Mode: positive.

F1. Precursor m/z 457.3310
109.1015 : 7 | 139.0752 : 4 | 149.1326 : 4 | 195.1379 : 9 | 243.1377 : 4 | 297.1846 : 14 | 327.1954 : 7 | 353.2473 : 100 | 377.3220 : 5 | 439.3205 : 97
Composition C29H45O4+; not identified further. Observed at 11.1 min.

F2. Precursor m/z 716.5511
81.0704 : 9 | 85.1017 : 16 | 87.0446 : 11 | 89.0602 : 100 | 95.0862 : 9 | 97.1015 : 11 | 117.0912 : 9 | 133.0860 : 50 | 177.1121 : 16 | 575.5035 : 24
[M+NH4]+ of C36H74O12; a weak lead is CCCCCCCCCCCCCCOCCOCCOCCOCCOCCOCCOCCOCCOCCOCCOCCO or something close to it. Observed at 11.2 min.
Candidates for C36H74O12 [M+NH4]+, with the chance of each: 0.52 CCCCCCCCCCCCCCOCCOCCOCCOCCOCCOCCOCCOCCOCCOCCOCCO | 0.48 none of these
Peak assignments: 177.1121 C8H17O4+ | 133.0860 C6H13O3+ | 117.0912 C6H13O2+ | 97.1015 C7H13+ | 95.0862 C7H11+ | 89.0602 C4H9O2+ | 87.0446 C4H7O2+ | 85.1017 C6H13+ | 81.0704 C6H9+

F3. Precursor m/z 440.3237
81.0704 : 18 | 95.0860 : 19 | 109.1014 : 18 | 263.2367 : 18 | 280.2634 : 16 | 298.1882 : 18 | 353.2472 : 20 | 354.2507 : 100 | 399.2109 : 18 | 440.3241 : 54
Tentative composition C29H43O3+. The selected precursor is its M+1 isotope peak. Observed at 11.1 min.

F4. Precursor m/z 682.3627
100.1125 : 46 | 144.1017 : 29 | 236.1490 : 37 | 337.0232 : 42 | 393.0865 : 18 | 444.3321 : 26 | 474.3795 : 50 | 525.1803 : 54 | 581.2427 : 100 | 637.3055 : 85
Losses from the precursor: C2H7N to 637.3055. Small ions: 100.1125 C6H14N+. Observed at 11.0 min.

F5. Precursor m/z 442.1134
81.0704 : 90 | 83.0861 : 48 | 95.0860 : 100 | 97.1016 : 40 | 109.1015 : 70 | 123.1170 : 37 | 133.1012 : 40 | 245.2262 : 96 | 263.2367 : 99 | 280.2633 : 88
Small ions: 133.1012 C10H13+, 123.1170 C9H15+, 109.1015 C8H13+, 97.1016 C7H13+, 95.0860 C7H11+, 83.0861 C6H11+, 81.0704 C6H9+. Observed at 11.2 min.

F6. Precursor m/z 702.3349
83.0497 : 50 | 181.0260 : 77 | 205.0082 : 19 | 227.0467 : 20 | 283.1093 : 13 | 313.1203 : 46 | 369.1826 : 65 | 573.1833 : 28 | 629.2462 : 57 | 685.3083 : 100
Tentative formulas, best first: C40H46F2N3O6+ 0.49; C41H47F3N3O2S+ 0.49. Small ions: 83.0497 C5H7O+. Observed at 11.1 min.

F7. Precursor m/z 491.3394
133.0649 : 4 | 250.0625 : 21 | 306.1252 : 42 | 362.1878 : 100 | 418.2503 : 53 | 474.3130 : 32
Tentative composition C28H48N2O3P+. This ion alone may not settle the call. Observed at 11.2 min.

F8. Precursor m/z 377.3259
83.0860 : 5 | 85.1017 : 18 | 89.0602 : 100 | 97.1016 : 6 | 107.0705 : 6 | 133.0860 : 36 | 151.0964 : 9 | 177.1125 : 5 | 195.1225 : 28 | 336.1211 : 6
[M+H]+ of C21H44O5; a weak lead is 2-[2-[2-(2-tridecoxyethoxy)ethoxy]ethoxy]ethanol, CCCCCCCCCCCCCOCCOCCOCCOCCO or something close to it. Likely class: Organooxygen compounds. Observed at 11.1 min.
Candidates for C21H44O5 [M+H]+, with the chance of each: 0.61 2-[2-[2-(2-tridecoxyethoxy)ethoxy]ethoxy]ethanol, CCCCCCCCCCCCCOCCOCCOCCOCCO | 0.39 none of these
Peak assignments: 195.1225 C8H19O5+ | 151.0964 C6H15O4+ | 107.0705 C4H11O3+ | 97.1016 C7H13+ | 85.1017 C6H13+ | 83.0860 C6H11+

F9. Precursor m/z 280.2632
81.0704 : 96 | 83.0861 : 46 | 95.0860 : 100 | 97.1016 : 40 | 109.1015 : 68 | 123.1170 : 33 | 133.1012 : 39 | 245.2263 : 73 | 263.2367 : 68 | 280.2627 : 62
Probably FA 18:2 amide, C18H33NO, as [M+H]+. Observed at 11.0 min.
Peak assignments: 280.2627 C18H34NO+ precursor | 263.2367 C18H31O+ loss of NH3 | 245.2263 C18H29+ loss of H2O + NH3 | 133.1012 C10H13+ | 123.1170 C9H15+ | 109.1015 C8H13+ | 97.1016 C7H13+ | 95.0860 C7H11+ | 83.0861 C6H11+ | 81.0704 C6H9+

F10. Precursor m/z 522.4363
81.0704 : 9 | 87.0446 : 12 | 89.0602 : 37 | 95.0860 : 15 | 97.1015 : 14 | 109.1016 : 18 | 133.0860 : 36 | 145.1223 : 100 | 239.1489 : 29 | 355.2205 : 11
Tentative composition C28H60NO7+. This ion alone may not settle the call. Observed at 11.2 min.
Peak assignments: 239.1489 C10H23O6+ | 145.1223 C8H17O2+ | 109.1016 C8H13+ | 97.1015 C7H13+ | 95.0860 C7H11+ | 87.0446 C4H7O2+ | 81.0704 C6H9+

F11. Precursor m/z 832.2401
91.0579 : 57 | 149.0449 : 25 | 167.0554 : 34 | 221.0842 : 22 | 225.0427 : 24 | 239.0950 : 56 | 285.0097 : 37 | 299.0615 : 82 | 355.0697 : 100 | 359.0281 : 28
Reads as siloxane background ion. Observed at 11.1 min.

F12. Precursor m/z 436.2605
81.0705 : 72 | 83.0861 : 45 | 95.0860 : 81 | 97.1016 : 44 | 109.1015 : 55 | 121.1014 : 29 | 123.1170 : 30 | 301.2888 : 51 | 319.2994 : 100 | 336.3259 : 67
Small ions: 123.1170 C9H15+, 121.1014 C9H13+, 109.1015 C8H13+, 97.1016 C7H13+, 95.0860 C7H11+, 83.0861 C6H11+, 81.0705 C6H9+. Observed at 11.1 min.

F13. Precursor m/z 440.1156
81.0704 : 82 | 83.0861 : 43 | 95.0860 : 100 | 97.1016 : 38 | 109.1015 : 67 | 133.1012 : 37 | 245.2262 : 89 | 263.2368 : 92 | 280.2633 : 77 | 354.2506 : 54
Small ions: 133.1012 C10H13+, 109.1015 C8H13+, 97.1016 C7H13+, 95.0860 C7H11+, 83.0861 C6H11+, 81.0704 C6H9+. Observed at 11.2 min.

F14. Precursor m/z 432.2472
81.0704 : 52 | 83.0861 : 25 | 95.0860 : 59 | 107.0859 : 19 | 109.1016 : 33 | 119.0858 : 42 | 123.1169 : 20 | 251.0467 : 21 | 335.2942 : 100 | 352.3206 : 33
Small ions: 123.1169 C9H15+, 119.0858 C9H11+, 109.1016 C8H13+, 107.0859 C8H11+, 95.0860 C7H11+, 83.0861 C6H11+, 81.0704 C6H9+. Observed at 11.1 min.

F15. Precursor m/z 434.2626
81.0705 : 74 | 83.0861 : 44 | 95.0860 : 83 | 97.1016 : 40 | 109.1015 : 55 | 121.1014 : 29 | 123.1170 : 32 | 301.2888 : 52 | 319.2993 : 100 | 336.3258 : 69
Small ions: 123.1170 C9H15+, 121.1014 C9H13+, 109.1015 C8H13+, 97.1016 C7H13+, 95.0860 C7H11+, 83.0861 C6H11+, 81.0705 C6H9+. Observed at 11.1 min.

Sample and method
Instrument: Q Exactive
Study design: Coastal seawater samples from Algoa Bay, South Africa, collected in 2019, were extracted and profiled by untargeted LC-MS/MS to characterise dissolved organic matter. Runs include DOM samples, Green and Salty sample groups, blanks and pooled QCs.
Run type: blank
Dataset: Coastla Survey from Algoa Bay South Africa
